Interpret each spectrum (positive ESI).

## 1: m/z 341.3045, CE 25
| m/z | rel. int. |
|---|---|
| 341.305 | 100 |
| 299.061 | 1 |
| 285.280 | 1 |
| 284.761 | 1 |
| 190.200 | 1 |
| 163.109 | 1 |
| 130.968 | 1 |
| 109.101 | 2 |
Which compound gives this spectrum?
Best ion formula, uncertain: C21H41O3+. May be an in-source fragment. Observed at 1304 s.

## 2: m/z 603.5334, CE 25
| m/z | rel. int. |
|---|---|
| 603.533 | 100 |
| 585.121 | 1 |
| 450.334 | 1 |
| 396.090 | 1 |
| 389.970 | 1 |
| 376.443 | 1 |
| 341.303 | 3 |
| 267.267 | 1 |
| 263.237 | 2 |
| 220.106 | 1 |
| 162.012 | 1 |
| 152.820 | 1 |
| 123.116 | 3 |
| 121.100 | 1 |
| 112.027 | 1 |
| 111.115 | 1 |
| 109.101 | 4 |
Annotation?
Main product ions: 341.303 C21H41O3+, 123.116 C9H15+, 109.101 C8H13+. Best ion formula, uncertain: C39H71O4+. Observed at 1306 s.

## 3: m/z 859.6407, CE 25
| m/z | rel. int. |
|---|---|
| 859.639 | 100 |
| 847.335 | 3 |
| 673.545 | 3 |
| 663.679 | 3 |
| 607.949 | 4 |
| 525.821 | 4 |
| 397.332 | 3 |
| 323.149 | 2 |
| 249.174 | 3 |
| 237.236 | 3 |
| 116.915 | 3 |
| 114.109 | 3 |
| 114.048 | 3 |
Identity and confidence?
Best ion formula, uncertain: C53H88NaO7+. Another ion of the same compound would help confirm this. Observed at 1333 s.

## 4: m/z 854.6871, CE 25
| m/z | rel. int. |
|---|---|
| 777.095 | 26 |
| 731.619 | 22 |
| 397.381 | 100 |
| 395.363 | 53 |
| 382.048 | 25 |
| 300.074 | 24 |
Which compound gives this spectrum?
Best ion formula, uncertain: C53H92NO7+. This scan alone may not settle the call. Observed at 1334 s.

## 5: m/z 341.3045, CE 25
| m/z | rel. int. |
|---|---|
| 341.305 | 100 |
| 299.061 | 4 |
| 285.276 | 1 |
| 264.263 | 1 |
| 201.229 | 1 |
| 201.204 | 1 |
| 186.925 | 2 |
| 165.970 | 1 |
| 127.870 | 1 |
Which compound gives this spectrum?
Best ion formula, uncertain: C21H41O3+. Observed at 1354 s.

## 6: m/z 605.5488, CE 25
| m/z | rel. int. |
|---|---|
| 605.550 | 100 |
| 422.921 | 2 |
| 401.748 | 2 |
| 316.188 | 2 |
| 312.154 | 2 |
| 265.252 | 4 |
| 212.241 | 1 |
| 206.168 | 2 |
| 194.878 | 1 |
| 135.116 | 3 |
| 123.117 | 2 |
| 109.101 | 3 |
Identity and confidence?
Fragments: 265.252 C18H33O+, 135.116 C10H15+, 109.101 C8H13+. Best ion formula, uncertain: C39H73O4+. Observed at 1355 s.

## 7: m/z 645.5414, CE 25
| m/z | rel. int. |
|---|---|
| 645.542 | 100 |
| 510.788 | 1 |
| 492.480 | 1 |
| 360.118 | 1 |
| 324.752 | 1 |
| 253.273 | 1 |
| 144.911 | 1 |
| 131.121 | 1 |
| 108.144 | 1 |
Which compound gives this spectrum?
The ion is C39H74NaO5+. Another ion of the same compound would help confirm this. Observed at 1357 s.

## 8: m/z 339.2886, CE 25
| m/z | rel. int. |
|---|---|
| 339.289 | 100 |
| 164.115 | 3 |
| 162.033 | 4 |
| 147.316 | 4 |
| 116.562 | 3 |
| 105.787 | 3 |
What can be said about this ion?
Best ion formula, uncertain: C21H39O3+. This scan alone may not settle the call. Observed at 1363 s.

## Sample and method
Source: Hevea spruceana
MS platform: Thermo LTQ XL
Method: positive mode, reversed phase C18
Material: latex
Sample metadata: species: H. spruceana; chromatography: Reversed phase; CERI L-column3 C18 Metal-Free column (100 x 2mm, 2µm); sample source: Latex
Project: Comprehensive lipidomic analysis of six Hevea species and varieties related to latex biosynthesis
